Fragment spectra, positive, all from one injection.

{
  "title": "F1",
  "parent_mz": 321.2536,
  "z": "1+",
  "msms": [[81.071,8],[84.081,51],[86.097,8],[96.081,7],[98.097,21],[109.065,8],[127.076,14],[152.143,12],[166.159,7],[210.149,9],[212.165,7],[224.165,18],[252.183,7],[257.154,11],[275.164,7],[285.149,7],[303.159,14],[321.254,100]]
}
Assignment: Ranked ion formulas (unconfirmed): C19H33N2O2+ (score 0.52, explains 77%). Under C19H33N2O2+: fragments: 224.165 C13H22NO2+, 212.165 C12H22NO2+, 210.149 C12H20NO2+, 166.159 C11H20N+, 152.143 C10H18N+, 127.076 C7H11O2+, 109.065 C7H9O+, 98.097 C6H12N+, 96.081 C6H10N+, 86.097 C5H12N+, 84.081 C5H10N+, 81.071 C6H9+. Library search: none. Eluted at 373 s.

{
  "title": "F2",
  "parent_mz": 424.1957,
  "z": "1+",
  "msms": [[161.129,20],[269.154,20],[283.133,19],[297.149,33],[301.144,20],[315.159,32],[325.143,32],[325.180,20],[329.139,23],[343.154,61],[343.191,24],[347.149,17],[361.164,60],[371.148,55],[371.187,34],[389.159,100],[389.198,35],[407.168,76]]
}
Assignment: Ion C21H30NO8+, likely [M+NH4]+ of C21H26O8; structure open. Eluted at 374 s.
Annotated peaks: 361.164: C20H25O6+ (CH5NO2 lost) | 347.149: C19H23O6+ (C2H7NO2 lost) | 343.154: C20H23O5+ (CH7NO3 lost) | 329.139: C19H21O5+ (C2H9NO3 lost) | 325.143: C20H21O4+ (CH9NO4 lost) | 315.159: C19H23O4+ (C2H7NO4 lost) | 301.144: C18H21O4+ (C3H9NO4 lost) | 297.149: C19H21O3+ (C2H9NO5 lost) | 283.133: C18H19O3+ (C3H11NO5 lost) | 269.154: C18H21O2+ (C3H9NO6 lost)

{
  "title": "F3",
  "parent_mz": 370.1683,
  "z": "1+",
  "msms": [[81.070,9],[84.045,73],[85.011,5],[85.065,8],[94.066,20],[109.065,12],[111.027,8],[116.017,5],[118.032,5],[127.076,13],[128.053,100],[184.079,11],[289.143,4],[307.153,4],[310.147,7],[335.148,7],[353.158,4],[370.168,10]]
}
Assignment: Ion C18H28NO5S+, likely [M+H]+ of C18H27NO5S; structure open. Eluted at 375 s.
Annotated peaks: 370.168: C18H28NO5S+ precursor | 184.079: C9H14NOS+ (C9H14O4 lost) | 128.053: C6H10NS+ | 127.076: C7H11O2+ | 118.032: C4H8NOS+ | 116.017: C4H6NOS+ | 111.027: C6H7S+ | 109.065: C7H9O+ | 94.066: C6H8N+ | 85.065: C5H9O+ | 85.011: C4H5S+ | 84.045: C4H6NO+ | 81.070: C6H9+

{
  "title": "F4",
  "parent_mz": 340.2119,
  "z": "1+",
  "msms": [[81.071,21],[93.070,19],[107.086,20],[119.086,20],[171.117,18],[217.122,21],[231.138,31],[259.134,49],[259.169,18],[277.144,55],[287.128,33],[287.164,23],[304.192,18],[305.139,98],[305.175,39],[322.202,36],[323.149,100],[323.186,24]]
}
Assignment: Ion formula probably C18H30NO5+. Eluted at 375 s.
Annotated peaks: 323.186: C18H27O5+ (NH3 lost) | 322.202: C18H28NO4+ (H2O lost) | 305.175: C18H25O4+ (H2O + NH3 lost) | 304.192: C18H26NO3+ (2 H2O lost) | 287.164: C18H23O3+ (2 H2O + NH3 lost) | 277.144: C16H21O4+ (C2H9NO lost) | 259.169: C17H23O2+ (CH7NO3 lost) | 259.134: C16H19O3+ (C2H11NO2 lost) | 231.138: C15H19O2+ (C3H11NO3 lost) | 171.117: C13H15+ (C5H15NO5 lost) | 119.086: C9H11+ | 107.086: C8H11+ | 93.070: C7H9+ | 81.071: C6H9+

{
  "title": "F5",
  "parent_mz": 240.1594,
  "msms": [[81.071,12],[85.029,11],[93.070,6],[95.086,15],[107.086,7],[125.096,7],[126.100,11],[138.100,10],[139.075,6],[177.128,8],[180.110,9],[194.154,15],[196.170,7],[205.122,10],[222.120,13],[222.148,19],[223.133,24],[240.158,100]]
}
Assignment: Mass differences fit NH3 to 223.133, H2O + NH3 to 205.122, CO2 to 196.170, CH2O2 to 194.154. By mass alone: 125.096 C8H13O+, 107.086 C8H11+, 95.086 C7H11+, 93.070 C7H9+, 85.029 C4H5O2+, 81.071 C6H9+. No confident formula. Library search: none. Eluted at 375 s.

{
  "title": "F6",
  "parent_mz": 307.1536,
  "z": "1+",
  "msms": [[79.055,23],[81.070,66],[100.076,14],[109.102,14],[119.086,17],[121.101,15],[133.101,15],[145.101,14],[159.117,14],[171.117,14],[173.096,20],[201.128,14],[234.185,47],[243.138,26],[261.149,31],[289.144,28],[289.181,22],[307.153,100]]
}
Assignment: Mass differences fit H2O to 289.144, CH2O2 to 261.149, CH2O2 + H2O to 243.138. By mass alone: 173.096 C12H13O+, 171.117 C13H15+, 159.117 C12H15+, 119.086 C9H11+, 109.102 C8H13+, 100.076 C5H10NO+, 81.070 C6H9+, 79.055 C6H7+. No confident formula. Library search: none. Eluted at 379 s.

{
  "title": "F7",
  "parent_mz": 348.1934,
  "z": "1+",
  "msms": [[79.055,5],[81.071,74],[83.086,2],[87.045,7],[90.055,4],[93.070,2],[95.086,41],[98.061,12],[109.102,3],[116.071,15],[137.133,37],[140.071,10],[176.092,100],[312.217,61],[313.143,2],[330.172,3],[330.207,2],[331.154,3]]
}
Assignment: Mass differences fit HCl to 312.217. By mass alone: 140.071 C7H10NO2+, 137.133 C10H17+, 116.071 C5H10NO2+, 98.061 C5H8NO+, 95.086 C7H11+, 87.045 C4H7O2+, 81.071 C6H9+, 79.055 C6H7+. No confident formula. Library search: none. Eluted at 383 s.

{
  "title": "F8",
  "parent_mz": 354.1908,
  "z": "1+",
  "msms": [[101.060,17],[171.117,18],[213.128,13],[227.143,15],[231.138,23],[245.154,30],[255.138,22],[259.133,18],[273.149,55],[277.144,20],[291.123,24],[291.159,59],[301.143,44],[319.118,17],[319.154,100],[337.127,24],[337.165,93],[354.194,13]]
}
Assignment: Ion C18H28NO6+, likely [M+NH4]+ of C18H24O6; structure open. Eluted at 384 s.
Annotated peaks: 354.194: C18H28NO6+ precursor | 337.165: C18H25O6+ (NH3 lost) | 301.143: C18H21O4+ (2 H2O + NH3 lost) | 291.159: C17H23O4+ (CH5NO2 lost) | 291.123: C16H19O5+ (C2H9NO lost) | 277.144: C16H21O4+ (C2H7NO2 lost) | 273.149: C17H21O3+ (CH7NO3 lost) | 259.133: C16H19O3+ (C2H9NO3 lost) | 255.138: C17H19O2+ (CH9NO4 lost) | 245.154: C16H21O2+ (C2H7NO4 lost) | 231.138: C15H19O2+ (C3H9NO4 lost) | 227.143: C16H19O+ (C2H9NO5 lost) | 213.128: C15H17O+ (C3H11NO5 lost) | 171.117: C13H15+ (C5H13NO6 lost) | 101.060: C5H9O2+

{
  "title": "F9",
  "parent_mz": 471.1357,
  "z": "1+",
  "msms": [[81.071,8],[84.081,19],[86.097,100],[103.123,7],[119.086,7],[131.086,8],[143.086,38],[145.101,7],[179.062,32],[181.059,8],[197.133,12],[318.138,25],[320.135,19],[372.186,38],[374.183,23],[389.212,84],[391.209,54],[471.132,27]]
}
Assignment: By mass alone: 143.086 C11H11+, 131.086 C10H11+, 119.086 C9H11+, 103.123 C5H15N2+, 86.097 C5H12N+, 84.081 C5H10N+, 81.071 C6H9+. No confident formula. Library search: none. Eluted at 386 s.

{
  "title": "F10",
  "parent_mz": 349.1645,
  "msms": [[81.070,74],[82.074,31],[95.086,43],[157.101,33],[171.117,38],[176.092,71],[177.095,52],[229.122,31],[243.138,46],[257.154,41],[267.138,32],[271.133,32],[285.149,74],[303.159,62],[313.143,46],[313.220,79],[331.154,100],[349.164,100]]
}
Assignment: Ion C19H25O6+, likely [M+H]+ of C19H24O6; structure open. Eluted at 388 s.
Annotated peaks: 349.164: C19H25O6+ precursor | 331.154: C19H23O5+ (H2O lost) | 313.143: C19H21O4+ (2 H2O lost) | 303.159: C18H23O4+ (CH2O2 lost) | 285.149: C18H21O3+ (CH2O2 + H2O lost) | 271.133: C17H19O3+ (C2H6O3 lost) | 267.138: C18H19O2+ (CH6O4 lost) | 257.154: C17H21O2+ (C2H4O4 lost) | 243.138: C16H19O2+ (C3H6O4 lost) | 229.122: C15H17O2+ (C4H8O4 lost) | 171.117: C13H15+ (C6H10O6 lost) | 157.101: C12H13+ (C7H12O6 lost) | 95.086: C7H11+ | 81.070: C6H9+

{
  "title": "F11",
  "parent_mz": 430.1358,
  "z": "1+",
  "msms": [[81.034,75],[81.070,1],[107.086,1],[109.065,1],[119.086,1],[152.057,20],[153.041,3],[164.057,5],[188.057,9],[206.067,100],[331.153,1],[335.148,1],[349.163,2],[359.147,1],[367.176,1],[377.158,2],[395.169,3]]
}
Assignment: By mass alone: 81.034 C5H5O+. No confident formula. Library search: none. Eluted at 390 s.

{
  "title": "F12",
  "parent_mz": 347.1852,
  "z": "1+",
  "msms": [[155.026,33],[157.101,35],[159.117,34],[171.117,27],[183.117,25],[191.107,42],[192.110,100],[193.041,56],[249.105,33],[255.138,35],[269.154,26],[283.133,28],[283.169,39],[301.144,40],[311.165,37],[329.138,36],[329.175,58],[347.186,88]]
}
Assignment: The ion is C20H27O5+. Eluted at 390 s.
Annotated peaks: 347.186: C20H27O5+ precursor | 329.175: C20H25O4+ (H2O lost) | 311.165: C20H23O3+ (2 H2O lost) | 301.144: C18H21O4+ (C2H6O lost) | 283.169: C19H23O2+ (CH2O2 + H2O lost) | 283.133: C18H19O3+ (C2H8O2 lost) | 269.154: C18H21O2+ (C2H6O3 lost) | 255.138: C17H19O2+ (C3H8O3 lost) | 191.107: C12H15O2+ (C8H12O3 lost) | 183.117: C14H15+ (C6H12O5 lost) | 171.117: C13H15+ (C7H12O5 lost) | 159.117: C12H15+ (C8H12O5 lost) | 157.101: C12H13+ (C8H14O5 lost)

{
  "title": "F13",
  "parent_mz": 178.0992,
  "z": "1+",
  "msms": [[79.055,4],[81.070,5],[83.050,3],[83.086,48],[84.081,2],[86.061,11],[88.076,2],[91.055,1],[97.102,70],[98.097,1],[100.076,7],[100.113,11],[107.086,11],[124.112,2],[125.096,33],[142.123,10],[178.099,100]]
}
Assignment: Tentatively 8-chlorooctanamide, NC(=O)CCCCCCCCl (C8H16ClNO, [M+H]+). Class: Fatty Acyls. Eluted at 396 s.
Annotated peaks: 178.099: C8H17ClNO+ precursor | 142.123: C8H16NO+ (HCl lost) | 100.113: C6H14N+ (C2H3ClO lost) | 100.076: C5H10NO+ (C3H7Cl lost) | 97.102: C7H13+ (CH4ClNO lost) | 86.061: C4H8NO+ (C4H9Cl lost) | 83.086: C6H11+ (C2H6ClNO lost) | 81.070: C6H9+ (C2H8ClNO lost) | 79.055: C6H7+ (C2H10ClNO lost)
Candidates for C8H16ClNO [M+H]+, with the chance of each: 8-chlorooctanamide, NC(=O)CCCCCCCCl: 0.64 | something else: 0.36

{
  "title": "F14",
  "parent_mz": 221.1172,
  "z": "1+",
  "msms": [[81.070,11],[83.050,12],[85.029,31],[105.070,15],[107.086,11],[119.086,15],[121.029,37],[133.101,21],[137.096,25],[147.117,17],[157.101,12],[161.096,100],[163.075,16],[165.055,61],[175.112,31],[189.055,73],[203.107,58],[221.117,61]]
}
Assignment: Ion C13H17O3+, likely [M+H]+ of C13H16O3; structure open. Eluted at 398 s.
Annotated peaks: 221.117: C13H17O3+ precursor | 203.107: C13H15O2+ (H2O lost) | 175.112: C12H15O+ (CH2O2 lost) | 165.055: C9H9O3+ (C4H8 lost) | 163.075: C10H11O2+ (C3H6O lost) | 161.096: C11H13O+ (C2H4O2 lost) | 157.101: C12H13+ (CH2O2 + H2O lost) | 147.117: C11H15+ (C2H2O3 lost) | 137.096: C9H13O+ (C4H4O2 lost) | 121.029: C7H5O2+ (C6H12O lost) | 119.086: C9H11+ (C4H6O3 lost) | 107.086: C8H11+ (C5H6O3 lost) | 105.070: C8H9+ (C5H8O3 lost) | 85.029: C4H5O2+ (C9H12O lost) | 83.050: C5H7O+ (C8H10O2 lost) | 81.070: C6H9+ (C7H8O3 lost)

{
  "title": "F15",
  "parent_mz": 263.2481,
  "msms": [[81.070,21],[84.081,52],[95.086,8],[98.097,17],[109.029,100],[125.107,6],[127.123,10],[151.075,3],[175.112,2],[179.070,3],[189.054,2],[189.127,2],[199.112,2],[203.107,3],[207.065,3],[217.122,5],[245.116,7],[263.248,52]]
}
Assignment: The ion is C17H31N2+. A better scan would help confirm this. Eluted at 398 s.

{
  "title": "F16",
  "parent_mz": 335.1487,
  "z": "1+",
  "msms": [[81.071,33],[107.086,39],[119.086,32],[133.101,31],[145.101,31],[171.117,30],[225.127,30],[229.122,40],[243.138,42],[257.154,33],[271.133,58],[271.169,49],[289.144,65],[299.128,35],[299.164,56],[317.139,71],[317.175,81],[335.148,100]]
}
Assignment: Ion C18H23O6+, likely [M+H]+ of C18H22O6; structure open. Eluted at 399 s.
Annotated peaks: 335.148: C18H23O6+ precursor | 317.139: C18H21O5+ (H2O lost) | 299.128: C18H19O4+ (2 H2O lost) | 289.144: C17H21O4+ (CH2O2 lost) | 271.133: C17H19O3+ (CH2O2 + H2O lost) | 257.154: C17H21O2+ (CH2O4 lost) | 243.138: C16H19O2+ (C2H4O4 lost) | 229.122: C15H17O2+ (C3H6O4 lost) | 225.127: C16H17O+ (C2H6O5 lost) | 171.117: C13H15+ (C5H8O6 lost) | 119.086: C9H11+ | 107.086: C8H11+ | 81.071: C6H9+

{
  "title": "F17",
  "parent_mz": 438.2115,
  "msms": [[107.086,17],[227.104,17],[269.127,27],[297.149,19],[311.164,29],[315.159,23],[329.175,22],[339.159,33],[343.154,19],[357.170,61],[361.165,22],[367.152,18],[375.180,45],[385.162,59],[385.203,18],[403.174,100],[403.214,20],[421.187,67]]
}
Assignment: The ion is C22H32NO8+. Eluted at 400 s.
Annotated peaks: 421.187: C22H29O8+ (NH3 lost) | 375.180: C21H27O6+ (CH5NO2 lost) | 361.165: C20H25O6+ (C2H7NO2 lost) | 357.170: C21H25O5+ (CH7NO3 lost) | 343.154: C20H23O5+ (C2H9NO3 lost) | 339.159: C21H23O4+ (CH9NO4 lost) | 329.175: C20H25O4+ (C2H7NO4 lost) | 315.159: C19H23O4+ (C3H9NO4 lost) | 311.164: C20H23O3+ (C2H9NO5 lost) | 297.149: C19H21O3+ (C3H11NO5 lost) | 269.127: C13H19NO5+• | 107.086: C8H11+

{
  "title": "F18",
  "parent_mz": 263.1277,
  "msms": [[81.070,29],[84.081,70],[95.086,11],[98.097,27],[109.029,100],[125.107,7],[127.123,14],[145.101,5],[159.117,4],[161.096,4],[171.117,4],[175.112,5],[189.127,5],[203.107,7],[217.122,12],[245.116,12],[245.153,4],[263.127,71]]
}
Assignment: Mass differences fit CH2O2 to 217.122. By mass alone: 127.123 C7H15N2+, 125.107 C7H13N2+, 109.029 C6H5O2+, 98.097 C6H12N+, 95.086 C7H11+, 84.081 C5H10N+, 81.070 C6H9+. No confident formula. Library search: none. Eluted at 400 s.

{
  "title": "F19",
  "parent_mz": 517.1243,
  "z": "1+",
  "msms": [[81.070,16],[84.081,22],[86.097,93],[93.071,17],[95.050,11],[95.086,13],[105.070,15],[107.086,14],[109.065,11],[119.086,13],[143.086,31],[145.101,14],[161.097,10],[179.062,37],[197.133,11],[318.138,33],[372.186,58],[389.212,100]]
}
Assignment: By mass alone: 143.086 C11H11+, 119.086 C9H11+, 109.065 C7H9O+, 107.086 C8H11+, 105.070 C8H9+, 95.086 C7H11+, 95.050 C6H7O+, 93.071 C7H9+, 86.097 C5H12N+, 84.081 C5H10N+, 81.070 C6H9+. No confident formula. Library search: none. Eluted at 400 s.

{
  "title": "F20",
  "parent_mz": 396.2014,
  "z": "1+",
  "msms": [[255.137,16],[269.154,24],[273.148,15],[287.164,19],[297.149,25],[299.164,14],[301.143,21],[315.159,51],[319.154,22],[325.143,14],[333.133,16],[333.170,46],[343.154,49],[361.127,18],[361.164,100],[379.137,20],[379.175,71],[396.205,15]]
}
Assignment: Ion C20H30NO7+, likely [M+NH4]+ of C20H26O7; structure open. Eluted at 400 s.
Annotated peaks: 396.205: C20H30NO7+ precursor | 379.175: C20H27O7+ (NH3 lost) | 333.170: C19H25O5+ (CH5NO2 lost) | 319.154: C18H23O5+ (C2H7NO2 lost) | 315.159: C19H23O4+ (CH7NO3 lost) | 297.149: C19H21O3+ (CH9NO4 lost) | 287.164: C18H23O3+ (C2H7NO4 lost) | 273.148: C17H21O3+ (C3H9NO4 lost) | 269.154: C18H21O2+ (C2H9NO5 lost)

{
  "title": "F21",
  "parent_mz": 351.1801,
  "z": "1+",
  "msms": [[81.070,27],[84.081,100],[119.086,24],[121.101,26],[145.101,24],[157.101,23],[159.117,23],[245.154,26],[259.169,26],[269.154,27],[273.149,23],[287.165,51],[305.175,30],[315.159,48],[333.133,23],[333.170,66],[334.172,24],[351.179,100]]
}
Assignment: Mass differences fit H2O to 333.170, 2 H2O to 315.159, CH2O2 to 305.175, CH2O2 + H2O to 287.165. By mass alone: 159.117 C12H15+, 157.101 C12H13+, 119.086 C9H11+, 84.081 C5H10N+, 81.070 C6H9+. No confident formula. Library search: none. Eluted at 405 s.

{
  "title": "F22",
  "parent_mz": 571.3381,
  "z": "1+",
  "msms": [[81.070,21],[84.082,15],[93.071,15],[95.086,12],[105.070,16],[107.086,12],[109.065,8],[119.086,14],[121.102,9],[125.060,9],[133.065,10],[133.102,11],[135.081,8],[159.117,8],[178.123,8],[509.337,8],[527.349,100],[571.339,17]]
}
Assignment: Ion C32H47N2O7+, likely [M+H]+ of C32H46N2O7; structure open. A better scan would help confirm this. Eluted at 408 s.
Annotated peaks: 571.339: C32H47N2O7+ precursor | 527.349: C31H47N2O5+ (CO2 lost) | 178.123: C11H16NO+ | 159.117: C12H15+ | 135.081: C9H11O+ | 133.065: C9H9O+ | 125.060: C7H9O2+ | 119.086: C9H11+ | 109.065: C7H9O+ | 107.086: C8H11+ | 105.070: C8H9+ | 95.086: C7H11+ | 93.071: C7H9+ | 84.082: C5H10N+ | 81.070: C6H9+

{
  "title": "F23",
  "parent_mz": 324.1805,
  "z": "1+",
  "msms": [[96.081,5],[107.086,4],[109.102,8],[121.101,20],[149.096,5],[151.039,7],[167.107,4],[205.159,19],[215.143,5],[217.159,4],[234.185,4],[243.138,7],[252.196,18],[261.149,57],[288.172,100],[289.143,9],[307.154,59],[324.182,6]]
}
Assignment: Ion C17H26NO5+, likely [M+NH4]+ of C17H22O5; structure open. Eluted at 410 s.
Annotated peaks: 324.182: C17H26NO5+ precursor | 307.154: C17H23O5+ (NH3 lost) | 289.143: C17H21O4+ (H2O + NH3 lost) | 261.149: C16H21O3+ (CH5NO2 lost) | 252.196: C15H26NO2+ (C2O3 lost) | 243.138: C16H19O2+ (CH7NO3 lost) | 217.159: C15H21O+ (C2H5NO4 lost) | 215.143: C15H19O+ (C2H7NO4 lost) | 205.159: C14H21O+ (C3H5NO4 lost) | 151.039: C8H7O3+ (C9H19NO2 lost) | 149.096: C10H13O+ (C7H13NO4 lost) | 109.102: C8H13+ | 107.086: C8H11+

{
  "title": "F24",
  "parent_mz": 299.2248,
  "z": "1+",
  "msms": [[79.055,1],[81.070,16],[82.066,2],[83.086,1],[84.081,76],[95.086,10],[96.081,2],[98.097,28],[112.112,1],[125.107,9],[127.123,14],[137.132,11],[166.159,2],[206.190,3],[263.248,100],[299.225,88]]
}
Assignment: Mass differences fit HCl to 263.248. By mass alone: 137.132 C10H17+, 127.123 C7H15N2+, 125.107 C7H13N2+, 98.097 C6H12N+, 95.086 C7H11+, 84.081 C5H10N+, 81.070 C6H9+. Ranked ion formulas (unconfirmed): C17H32ClN2+ (score 0.09, explains 96%). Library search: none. Eluted at 413 s.

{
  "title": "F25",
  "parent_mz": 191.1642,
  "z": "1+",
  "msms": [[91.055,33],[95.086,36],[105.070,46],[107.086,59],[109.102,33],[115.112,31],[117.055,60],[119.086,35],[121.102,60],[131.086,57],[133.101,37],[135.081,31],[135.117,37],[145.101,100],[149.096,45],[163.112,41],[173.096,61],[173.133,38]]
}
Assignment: Ion C10H23O3+, likely [M+H]+ of C10H22O3; structure open. Eluted at 413 s.

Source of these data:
Source given for the study: environmental samples
Acquired on: Q Exactive
Preparation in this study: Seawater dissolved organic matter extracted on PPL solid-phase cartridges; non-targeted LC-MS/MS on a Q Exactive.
Extract: PPL solid-phase extraction
Material: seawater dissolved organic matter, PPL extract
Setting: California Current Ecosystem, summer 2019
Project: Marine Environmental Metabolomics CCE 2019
